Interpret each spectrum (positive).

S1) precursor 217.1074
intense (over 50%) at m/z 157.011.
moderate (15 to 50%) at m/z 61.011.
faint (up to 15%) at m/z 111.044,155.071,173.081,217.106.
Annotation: Tentative composition C10H17O5+. This spectrum alone may not be enough to confirm it. Much of the strong signal is not assigned to this ion. Eluted at 1.5 min.

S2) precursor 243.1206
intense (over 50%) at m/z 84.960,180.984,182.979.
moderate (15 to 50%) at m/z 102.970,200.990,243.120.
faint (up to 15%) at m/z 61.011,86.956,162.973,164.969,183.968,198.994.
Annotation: Reads as inorganic or metal-containing ion. Estimated probability 0.80. Eluted at 1.5 min.

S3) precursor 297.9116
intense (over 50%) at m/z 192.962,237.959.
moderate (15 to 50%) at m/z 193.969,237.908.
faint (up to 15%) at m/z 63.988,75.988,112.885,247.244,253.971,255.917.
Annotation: Reads as inorganic or metal-containing ion. Estimated probability 0.80. Eluted at 1.6 min.

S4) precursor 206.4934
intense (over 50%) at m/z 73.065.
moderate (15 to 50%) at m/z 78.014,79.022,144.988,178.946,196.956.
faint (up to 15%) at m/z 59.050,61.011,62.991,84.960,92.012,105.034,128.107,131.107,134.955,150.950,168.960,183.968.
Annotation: Formula: undetermined. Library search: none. Eluted at 1.6 min.

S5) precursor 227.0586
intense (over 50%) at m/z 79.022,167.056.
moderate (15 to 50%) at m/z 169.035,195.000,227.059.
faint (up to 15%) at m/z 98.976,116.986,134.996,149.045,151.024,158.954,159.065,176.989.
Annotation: Candidate ion formulas, none certain: C7H15O6S+ (score 0.53, explains 46%). The first would be C7H14O6S as [M+H]+. Assuming C7H15O6S+: fragment formulas: 167.056 C5H11O6+, 159.065 C7H11O4+, 151.024 C4H7O6+, 149.045 C5H9O5+, 98.976 H3O4S+, 79.022 C2H7OS+. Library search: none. Eluted at 1.7 min.

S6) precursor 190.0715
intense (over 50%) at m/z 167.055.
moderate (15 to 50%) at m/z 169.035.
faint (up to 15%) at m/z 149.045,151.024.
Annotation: Reads as siloxane background ion. Estimated probability 0.95. Eluted at 1.7 min.

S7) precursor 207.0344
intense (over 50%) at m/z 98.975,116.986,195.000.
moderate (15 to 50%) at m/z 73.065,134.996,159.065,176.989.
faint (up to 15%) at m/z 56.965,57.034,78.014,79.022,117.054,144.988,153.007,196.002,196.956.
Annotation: Reads as metal adduct ion. Estimated probability 0.61. Eluted at 1.7 min.

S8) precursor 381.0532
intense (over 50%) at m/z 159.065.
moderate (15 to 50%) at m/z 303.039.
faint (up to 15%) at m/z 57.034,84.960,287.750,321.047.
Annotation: Fragments with one fitting formula: 57.034 C3H5O+. Candidate ion formulas, none certain: C19H13N2O5S+ (score 0.21, explains 75%). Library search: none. Eluted at 1.7 min.

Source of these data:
Instrument: LTQ Orbitrap
Study design: Pure natural compounds isolated from plants by a company were analysed by LC-MS/MS for spectral library building. There is no comparative experimental design.
Material: pure plant-derived natural compound
Run type: standard
Method: pos ionization mode, LTQ Orbitrap
Dataset: MSMS-Chooser-[PF017796-01]
Tags: Natural Products, Plant isolated compounds, Pure Compounds
MassIVE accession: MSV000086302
